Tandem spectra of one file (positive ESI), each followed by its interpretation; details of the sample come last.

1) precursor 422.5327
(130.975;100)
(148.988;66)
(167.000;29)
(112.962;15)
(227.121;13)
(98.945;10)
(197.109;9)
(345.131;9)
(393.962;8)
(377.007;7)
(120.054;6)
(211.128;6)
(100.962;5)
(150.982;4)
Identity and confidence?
Reads as inorganic or metal-containing ion. Estimated probability 0.80. Eluted at 2.0 min.

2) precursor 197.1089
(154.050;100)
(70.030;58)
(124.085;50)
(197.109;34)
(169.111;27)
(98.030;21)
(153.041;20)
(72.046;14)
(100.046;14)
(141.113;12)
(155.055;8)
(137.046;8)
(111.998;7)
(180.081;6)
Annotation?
No formula scored well. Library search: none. Eluted at 1.5 min.

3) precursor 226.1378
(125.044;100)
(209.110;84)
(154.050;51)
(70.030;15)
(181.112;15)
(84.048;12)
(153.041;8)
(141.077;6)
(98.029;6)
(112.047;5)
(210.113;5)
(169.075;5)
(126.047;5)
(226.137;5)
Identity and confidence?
Losses from the precursor: NH3 to 209.110. No formula scored well. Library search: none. Eluted at 0.3 min.

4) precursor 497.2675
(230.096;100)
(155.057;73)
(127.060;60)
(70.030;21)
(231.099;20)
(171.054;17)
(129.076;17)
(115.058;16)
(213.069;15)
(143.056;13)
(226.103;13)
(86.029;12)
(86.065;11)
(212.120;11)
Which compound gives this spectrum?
No formula scored well. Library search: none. Eluted at 2.2 min.

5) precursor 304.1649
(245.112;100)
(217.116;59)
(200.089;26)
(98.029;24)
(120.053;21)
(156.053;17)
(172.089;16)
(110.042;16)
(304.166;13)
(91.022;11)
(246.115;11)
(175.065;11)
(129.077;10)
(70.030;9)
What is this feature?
Reads as magnesium adduct ion (MgC14H29O3Cl+). Estimated probability 0.91. Eluted at 1.0 min.

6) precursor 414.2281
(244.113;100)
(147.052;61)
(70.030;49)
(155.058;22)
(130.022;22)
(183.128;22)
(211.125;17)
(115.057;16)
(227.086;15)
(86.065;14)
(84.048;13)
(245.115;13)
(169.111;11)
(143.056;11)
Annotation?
Reads as magnesium adduct ion (MgC18H36N3O4S+). Estimated probability 0.63. Eluted at 1.3 min.

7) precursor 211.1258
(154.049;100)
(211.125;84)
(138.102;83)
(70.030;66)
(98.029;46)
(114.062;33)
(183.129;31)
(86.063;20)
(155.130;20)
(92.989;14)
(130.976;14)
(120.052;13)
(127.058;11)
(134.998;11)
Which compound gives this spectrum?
No formula scored well. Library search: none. Eluted at 2.0 min.

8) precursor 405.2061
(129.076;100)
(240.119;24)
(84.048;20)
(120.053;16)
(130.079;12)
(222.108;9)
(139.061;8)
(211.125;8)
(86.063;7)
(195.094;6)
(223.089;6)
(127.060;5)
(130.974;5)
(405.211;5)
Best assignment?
Reads as magnesium adduct ion (MgC14H34N2O8Na+). Estimated probability 0.58. Eluted at 2.1 min.

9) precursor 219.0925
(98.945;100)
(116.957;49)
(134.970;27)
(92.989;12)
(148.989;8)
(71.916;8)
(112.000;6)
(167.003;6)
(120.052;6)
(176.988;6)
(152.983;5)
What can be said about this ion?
Reads as inorganic or metal-containing ion. Estimated probability 0.80. Eluted at 1.7 min.

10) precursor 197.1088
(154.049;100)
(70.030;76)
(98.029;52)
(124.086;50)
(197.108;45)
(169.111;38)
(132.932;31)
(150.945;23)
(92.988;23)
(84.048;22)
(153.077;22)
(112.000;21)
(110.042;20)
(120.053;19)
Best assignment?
No formula scored well. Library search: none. Eluted at 0.5 min.

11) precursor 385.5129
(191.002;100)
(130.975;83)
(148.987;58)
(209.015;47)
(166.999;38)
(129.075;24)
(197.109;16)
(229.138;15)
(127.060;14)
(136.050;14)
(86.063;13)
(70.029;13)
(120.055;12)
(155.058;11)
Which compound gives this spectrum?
Low-mass fragments fit 70.029 C3H4NO+. No formula scored well. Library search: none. Eluted at 1.7 min.

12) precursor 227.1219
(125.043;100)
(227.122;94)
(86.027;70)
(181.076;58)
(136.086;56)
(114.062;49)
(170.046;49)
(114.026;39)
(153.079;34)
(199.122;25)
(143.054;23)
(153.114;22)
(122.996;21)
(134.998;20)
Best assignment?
Low-mass fragments fit 153.114 C7H13N4+. No formula scored well. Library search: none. Eluted at 2.0 min.

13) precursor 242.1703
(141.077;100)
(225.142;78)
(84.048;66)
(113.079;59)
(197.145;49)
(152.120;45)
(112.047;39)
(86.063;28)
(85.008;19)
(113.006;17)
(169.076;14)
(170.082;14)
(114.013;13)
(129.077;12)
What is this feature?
No formula scored well. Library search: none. Eluted at 0.6 min.

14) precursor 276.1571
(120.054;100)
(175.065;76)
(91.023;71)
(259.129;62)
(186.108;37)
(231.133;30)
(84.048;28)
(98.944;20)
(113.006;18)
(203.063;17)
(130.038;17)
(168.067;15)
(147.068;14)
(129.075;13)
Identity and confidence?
Losses from the precursor: NH3 to 259.129. No formula scored well. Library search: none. Eluted at 0.8 min.

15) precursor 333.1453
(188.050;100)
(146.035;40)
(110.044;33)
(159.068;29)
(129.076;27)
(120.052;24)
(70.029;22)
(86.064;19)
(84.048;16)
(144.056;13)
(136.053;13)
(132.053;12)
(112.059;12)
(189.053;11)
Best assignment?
Low-mass fragments fit 70.029 C3H4NO+. No formula scored well. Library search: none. Eluted at 2.2 min.

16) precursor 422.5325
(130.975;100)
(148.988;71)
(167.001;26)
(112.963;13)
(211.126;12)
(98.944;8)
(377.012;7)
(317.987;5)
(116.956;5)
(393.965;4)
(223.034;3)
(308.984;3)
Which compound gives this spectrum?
Reads as inorganic or metal-containing ion. Estimated probability 0.80. Eluted at 0.0 min.

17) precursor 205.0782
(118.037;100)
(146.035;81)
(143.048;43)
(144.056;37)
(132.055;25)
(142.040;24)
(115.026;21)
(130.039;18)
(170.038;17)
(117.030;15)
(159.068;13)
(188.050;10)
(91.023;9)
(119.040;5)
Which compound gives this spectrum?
Losses from the precursor: NH3 to 188.050. No formula scored well. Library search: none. Eluted at 0.7 min.

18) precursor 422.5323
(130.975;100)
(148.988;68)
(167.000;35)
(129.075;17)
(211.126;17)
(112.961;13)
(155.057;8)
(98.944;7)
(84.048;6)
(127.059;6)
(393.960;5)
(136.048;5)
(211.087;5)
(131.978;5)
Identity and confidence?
Reads as inorganic or metal-containing ion. Estimated probability 0.80. Eluted at 0.6 min.

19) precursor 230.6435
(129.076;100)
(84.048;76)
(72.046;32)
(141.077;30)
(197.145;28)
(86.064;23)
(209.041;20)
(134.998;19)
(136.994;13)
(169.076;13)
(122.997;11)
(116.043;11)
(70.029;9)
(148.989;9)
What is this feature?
No formula scored well. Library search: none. Eluted at 1.0 min.

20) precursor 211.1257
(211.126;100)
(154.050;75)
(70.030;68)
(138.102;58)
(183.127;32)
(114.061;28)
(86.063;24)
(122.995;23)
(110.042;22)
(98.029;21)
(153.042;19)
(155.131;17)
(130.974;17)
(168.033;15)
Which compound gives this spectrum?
No formula scored well. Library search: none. Eluted at 0.7 min.

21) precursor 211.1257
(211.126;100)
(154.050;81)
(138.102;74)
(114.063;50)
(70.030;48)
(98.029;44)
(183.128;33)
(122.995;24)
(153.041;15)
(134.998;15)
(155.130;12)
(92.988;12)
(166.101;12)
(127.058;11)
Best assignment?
No formula scored well. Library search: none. Eluted at 0.1 min.

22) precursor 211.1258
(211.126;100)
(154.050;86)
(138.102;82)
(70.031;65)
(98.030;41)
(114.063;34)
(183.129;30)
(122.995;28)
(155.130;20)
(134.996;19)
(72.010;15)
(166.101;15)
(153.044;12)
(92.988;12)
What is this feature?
No formula scored well. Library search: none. Eluted at 1.3 min.

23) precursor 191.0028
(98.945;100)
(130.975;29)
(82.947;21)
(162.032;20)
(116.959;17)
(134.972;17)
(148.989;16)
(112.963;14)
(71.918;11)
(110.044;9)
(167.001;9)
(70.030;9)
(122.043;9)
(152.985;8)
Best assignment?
Reads as inorganic or metal-containing ion. Estimated probability 0.80. Eluted at 1.0 min.

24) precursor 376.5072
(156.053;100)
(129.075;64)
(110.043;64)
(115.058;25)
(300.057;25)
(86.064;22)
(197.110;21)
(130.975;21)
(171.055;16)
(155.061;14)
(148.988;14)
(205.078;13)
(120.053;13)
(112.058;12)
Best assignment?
Reads as inorganic or metal-containing ion. A better scan would help confirm this. Estimated probability 0.78. Eluted at 0.6 min.

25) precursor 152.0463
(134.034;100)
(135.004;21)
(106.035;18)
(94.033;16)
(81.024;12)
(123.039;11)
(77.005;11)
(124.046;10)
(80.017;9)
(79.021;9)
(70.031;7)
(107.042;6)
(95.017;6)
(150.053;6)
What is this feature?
Ion formula probably C6H6N3O2+. A better scan would help confirm this. Eluted at 0.3 min.

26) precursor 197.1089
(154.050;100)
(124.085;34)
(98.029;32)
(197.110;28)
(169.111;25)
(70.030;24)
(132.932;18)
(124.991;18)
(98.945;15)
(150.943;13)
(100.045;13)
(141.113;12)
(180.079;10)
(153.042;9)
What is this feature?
No formula scored well. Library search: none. Eluted at 2.1 min.

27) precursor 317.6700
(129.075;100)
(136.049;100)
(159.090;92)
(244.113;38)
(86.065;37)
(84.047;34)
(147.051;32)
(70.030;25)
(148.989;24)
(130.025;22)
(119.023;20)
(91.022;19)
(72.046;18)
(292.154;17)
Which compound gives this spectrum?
No formula scored well. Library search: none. Eluted at 2.2 min.

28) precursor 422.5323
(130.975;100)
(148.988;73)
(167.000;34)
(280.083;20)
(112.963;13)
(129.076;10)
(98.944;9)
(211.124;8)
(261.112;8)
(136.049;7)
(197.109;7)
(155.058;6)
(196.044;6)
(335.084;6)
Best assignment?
Reads as inorganic or metal-containing ion. Estimated probability 0.80. Eluted at 1.5 min.

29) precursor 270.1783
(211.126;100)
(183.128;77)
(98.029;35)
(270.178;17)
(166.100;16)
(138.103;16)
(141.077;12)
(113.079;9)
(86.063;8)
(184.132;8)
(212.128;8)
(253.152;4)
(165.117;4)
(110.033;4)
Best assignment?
No formula scored well. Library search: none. Eluted at 0.9 min.

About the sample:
Organism or sample type: Roseomonas sp.
Instrument: impact HD
Preparation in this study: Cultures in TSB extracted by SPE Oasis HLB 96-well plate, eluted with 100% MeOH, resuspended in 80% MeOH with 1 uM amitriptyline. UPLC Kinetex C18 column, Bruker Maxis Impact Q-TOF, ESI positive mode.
Material: culture extract of skin isolate
Medium: TSB
Setting: human skin isolate
Extract: SPE HLB, 100% MeOH elution
Study: Human Skin Microbiome Isolates
